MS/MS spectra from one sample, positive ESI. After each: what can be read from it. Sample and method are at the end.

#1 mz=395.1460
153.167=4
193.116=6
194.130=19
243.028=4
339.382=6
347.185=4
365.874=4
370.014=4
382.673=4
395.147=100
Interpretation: Ion formula probably C21H24NaO6+. This scan alone may not settle the call. Observed at 5.0 min.

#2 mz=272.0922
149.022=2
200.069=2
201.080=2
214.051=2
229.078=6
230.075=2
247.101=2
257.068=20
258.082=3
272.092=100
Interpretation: Ion formula probably C15H14NO4+. (p = 0.89). Observed at 5.0 min.
Structure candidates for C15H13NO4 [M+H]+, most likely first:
- 6,8-dimethoxy-3-methyl-9H-carbazole-1,4-dione, COc1cc(OC)c2[nH]c3c(c2c1)C(=O)C(C)=CC3=O 6%
- 5,8-dimethoxy-3-methyl-9H-carbazole-1,4-dione, COc1ccc(OC)c2c3c([nH]c12)C(=O)C=C(C)C3=O 4%
- 2-(2,6-dimethoxyphenyl)-1,3-benzoxazol-5-ol, COc1cccc(OC)c1-c1nc2cc(O)ccc2o1 3%
- something else 87%

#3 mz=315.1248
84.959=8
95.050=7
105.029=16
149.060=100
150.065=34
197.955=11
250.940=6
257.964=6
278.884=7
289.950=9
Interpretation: Tentatively Diethylene glycol dibenzoate, O=C(OCCOCCOC(=O)c1ccccc1)c1ccccc1 (C18H18O5, [M+H]+). This scan alone may not settle the call. (p = 0.62). Observed at 5.1 min.
Structure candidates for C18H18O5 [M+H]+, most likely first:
- Diethylene glycol dibenzoate, O=C(OCCOCCOC(=O)c1ccccc1)c1ccccc1 62%
- something else 38%

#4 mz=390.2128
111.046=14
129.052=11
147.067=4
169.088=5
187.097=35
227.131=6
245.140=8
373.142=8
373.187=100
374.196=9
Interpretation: Ion C18H32NO8+, likely [M+NH4]+ of C18H28O8; structure open. This scan alone may not settle the call. (p = 0.93). Observed at 5.2 min.
Structure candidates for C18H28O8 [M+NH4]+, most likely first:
- O=C1CCCCC(=O)OCCCOC(=O)CCCCC(=O)OCCCO1 (in silico) 8%
- CC1COC(=O)CCCCC(=O)OC(C)COC(=O)CCCCC(=O)O1 (in silico) 5%
- CC1COC(=O)CCCCC(=O)OCC(C)OC(=O)CCCCC(=O)O1 (in silico) 3%
- something else 84%

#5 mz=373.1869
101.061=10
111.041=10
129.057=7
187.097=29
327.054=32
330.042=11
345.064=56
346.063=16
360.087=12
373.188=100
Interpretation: The ion is C18H29O8+. This scan alone may not settle the call. Some main peaks are unassigned, so the spectrum may be mixed. Observed at 5.3 min.

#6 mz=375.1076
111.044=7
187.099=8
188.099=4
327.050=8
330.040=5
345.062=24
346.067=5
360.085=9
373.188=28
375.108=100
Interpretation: The ion is C19H19O8+. This scan alone may not settle the call. Observed at 5.3 min.

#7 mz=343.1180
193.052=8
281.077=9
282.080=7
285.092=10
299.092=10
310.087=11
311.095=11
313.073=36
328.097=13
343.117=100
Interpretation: The ion is C19H19O6+. Observed at 5.3 min.

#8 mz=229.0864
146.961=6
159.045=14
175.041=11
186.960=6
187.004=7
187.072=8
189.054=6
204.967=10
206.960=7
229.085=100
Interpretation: The ion is C14H13O3+. Observed at 5.4 min.

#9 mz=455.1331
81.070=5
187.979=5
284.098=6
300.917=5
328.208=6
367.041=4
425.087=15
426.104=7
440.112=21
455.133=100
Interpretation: The ion is C22H24NaO9+. This scan alone may not settle the call. Observed at 5.5 min.

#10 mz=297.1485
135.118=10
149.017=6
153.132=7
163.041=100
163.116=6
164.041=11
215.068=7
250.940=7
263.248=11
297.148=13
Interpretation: Ion C19H21O3+, likely [M+H]+ of C19H20O3; structure open. Some main peaks are unassigned, so the spectrum may be mixed. Observed at 5.6 min.

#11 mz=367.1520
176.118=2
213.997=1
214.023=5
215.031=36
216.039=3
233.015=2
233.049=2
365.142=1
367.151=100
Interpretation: Ion C20H24NaO5+, likely [M+Na]+ of C20H24O5; structure open. This scan alone may not settle the call. (p = 0.73). Observed at 5.7 min.

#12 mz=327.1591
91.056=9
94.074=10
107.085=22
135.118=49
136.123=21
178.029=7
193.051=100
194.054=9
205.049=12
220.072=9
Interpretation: Ion formula probably C20H23O4+. Observed at 5.7 min.

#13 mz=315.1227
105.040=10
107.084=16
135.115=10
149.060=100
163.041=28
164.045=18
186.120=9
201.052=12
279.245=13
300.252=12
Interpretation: Ion formula probably C18H19O5+. (p = 0.73). Observed at 5.7 min.

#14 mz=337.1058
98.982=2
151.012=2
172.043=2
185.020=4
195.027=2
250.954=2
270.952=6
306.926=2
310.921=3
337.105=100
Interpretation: Ion formula probably C18H18NaO5+. This ion alone may not settle the call. Observed at 5.8 min.

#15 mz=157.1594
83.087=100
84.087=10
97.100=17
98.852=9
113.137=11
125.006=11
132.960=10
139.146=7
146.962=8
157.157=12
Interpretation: The ion is C10H21O+. This scan alone may not settle the call. Some main peaks are unassigned, so the spectrum may be mixed. Observed at 5.8 min.

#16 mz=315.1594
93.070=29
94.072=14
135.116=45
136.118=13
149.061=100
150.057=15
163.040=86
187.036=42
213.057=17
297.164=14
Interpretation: Ion C19H23O4+, likely [M+H]+ of C19H22O4; structure open. Some main peaks are unassigned, so the spectrum may be mixed. Observed at 5.8 min.

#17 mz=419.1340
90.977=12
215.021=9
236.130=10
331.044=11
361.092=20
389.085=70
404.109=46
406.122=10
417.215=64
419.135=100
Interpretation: Ion formula probably C21H23O9+. Observed at 5.8 min.

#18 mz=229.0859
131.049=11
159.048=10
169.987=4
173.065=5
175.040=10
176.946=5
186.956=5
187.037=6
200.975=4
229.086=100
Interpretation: The ion is C14H13O3+. Observed at 5.9 min.

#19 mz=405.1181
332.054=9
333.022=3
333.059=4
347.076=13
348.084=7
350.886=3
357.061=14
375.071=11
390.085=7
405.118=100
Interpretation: Ion C20H21O9+, likely [M+H]+ of C20H20O9; structure open. Observed at 6.0 min.

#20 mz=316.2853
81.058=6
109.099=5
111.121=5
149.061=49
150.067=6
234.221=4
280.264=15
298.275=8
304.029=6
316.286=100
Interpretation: Ion formula probably C18H38NO3+. Observed at 6.0 min.

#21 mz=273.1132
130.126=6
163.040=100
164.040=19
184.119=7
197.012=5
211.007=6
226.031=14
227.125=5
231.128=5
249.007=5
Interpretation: Ion C16H17O4+, likely [M+H]+ of C16H16O4; structure open. This scan alone may not settle the call. (p = 0.89). Observed at 6.0 min.
Structure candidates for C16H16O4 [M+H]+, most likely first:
- 2-oxo-2H-chromen-7-yl cyclohexanecarboxylate, O=C(Oc1ccc2ccc(=O)oc2c1)C1CCCCC1 28%
- Marminal, CC(=CCOc1ccc2ccc(=O)oc2c1)CCC=O 4%
- something else 68%

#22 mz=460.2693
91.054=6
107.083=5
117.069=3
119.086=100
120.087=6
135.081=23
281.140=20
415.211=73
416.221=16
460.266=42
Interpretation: Ranked ion formulas (unconfirmed): C26H38NO6+ (score 0.50, explains 66%). Precursor loses C2H7N to 415.211. Small ions: 135.081 C9H11O+, 119.086 C9H11+, 91.054 C7H7+. Observed at 6.1 min.

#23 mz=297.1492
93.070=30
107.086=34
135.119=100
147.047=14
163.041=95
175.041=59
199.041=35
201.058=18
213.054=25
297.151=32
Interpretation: Ion formula probably C19H21O3+. May be an in-source fragment. Some main peaks are unassigned, so the spectrum may be mixed. Observed at 6.1 min.

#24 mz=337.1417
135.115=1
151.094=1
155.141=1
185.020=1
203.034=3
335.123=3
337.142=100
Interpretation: Ion formula probably C19H22NaO4+. Observed at 6.2 min.

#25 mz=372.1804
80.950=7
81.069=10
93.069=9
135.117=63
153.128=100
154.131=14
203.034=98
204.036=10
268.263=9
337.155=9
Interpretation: Ion C21H26NO5+, likely [M+NH4]+ of C21H22O5; structure open. This scan alone may not settle the call. (p = 0.76). Observed at 6.2 min.
Structure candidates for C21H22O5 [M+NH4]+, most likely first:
- Epoxybergamottin, CC(=CCOc1c2ccoc2cc2oc(=O)ccc12)CCC1OC1(C)C 11%
- CC(=CCOc1c2occc2cc2ccc(=O)oc12)CC=CC(C)(C)O 11%
- Lansiumarin C, C=C(C)C(O)CCC(C)=CCOc1c2occc2cc2ccc(=O)oc12 8%
- something else 70%

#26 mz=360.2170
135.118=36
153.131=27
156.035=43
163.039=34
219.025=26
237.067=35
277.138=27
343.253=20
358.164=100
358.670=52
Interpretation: Ion formula probably C21H30NO4+. This scan alone may not settle the call. Some main peaks are unassigned, so the spectrum may be mixed. Observed at 6.2 min.

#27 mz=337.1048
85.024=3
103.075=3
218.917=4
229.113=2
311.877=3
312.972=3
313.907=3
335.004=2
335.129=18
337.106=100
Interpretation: Ion formula probably C18H18NaO5+. This ion alone may not settle the call. Observed at 6.3 min.

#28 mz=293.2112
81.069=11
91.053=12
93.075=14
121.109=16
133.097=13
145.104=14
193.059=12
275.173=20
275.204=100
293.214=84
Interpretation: Not annotated. Observed at 6.5 min.

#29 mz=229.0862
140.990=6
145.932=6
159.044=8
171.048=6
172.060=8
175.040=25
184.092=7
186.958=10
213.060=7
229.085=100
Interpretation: Ion formula probably C14H13O3+. Observed at 6.5 min.

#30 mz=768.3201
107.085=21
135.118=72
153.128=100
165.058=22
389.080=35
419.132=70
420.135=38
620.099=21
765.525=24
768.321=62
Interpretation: Small ions: 153.128 C10H17O+, 107.085 C8H11+. Observed at 6.5 min.

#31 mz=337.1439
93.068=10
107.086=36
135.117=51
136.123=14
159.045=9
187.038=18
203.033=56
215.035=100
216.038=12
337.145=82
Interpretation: Ion C21H21O4+, likely [M+H]+ of C21H20O4; structure open. This scan alone may not settle the call. (p = 0.75). Observed at 6.7 min.

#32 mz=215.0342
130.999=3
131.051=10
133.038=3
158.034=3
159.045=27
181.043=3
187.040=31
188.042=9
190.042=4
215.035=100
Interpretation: The ion is C12H7O4+. This scan alone may not settle the call. Observed at 6.7 min.

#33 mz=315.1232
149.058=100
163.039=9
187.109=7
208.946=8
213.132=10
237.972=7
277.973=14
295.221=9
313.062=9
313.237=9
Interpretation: Ion formula probably C18H19O5+. This scan alone may not settle the call. Some main peaks are unassigned, so the spectrum may be mixed. Observed at 6.8 min.

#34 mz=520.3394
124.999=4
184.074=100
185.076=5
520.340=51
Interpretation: Ion C26H51NO7P+, likely [M+H]+ of C26H50NO7P; structure open. Class: Glycerophospholipids. This scan alone may not settle the call. (p = 0.91). Observed at 6.9 min.

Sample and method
Sample origin: Citrus sinensis
Acquired on: maXis 4G
Preparation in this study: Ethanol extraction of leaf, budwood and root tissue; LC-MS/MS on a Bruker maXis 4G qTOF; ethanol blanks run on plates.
Health: Survivor
Material: Budwood
Extract: ethanol
Disease rating: 2
Strain: Ruby Red scion
Setting: orchard grove
Genotype: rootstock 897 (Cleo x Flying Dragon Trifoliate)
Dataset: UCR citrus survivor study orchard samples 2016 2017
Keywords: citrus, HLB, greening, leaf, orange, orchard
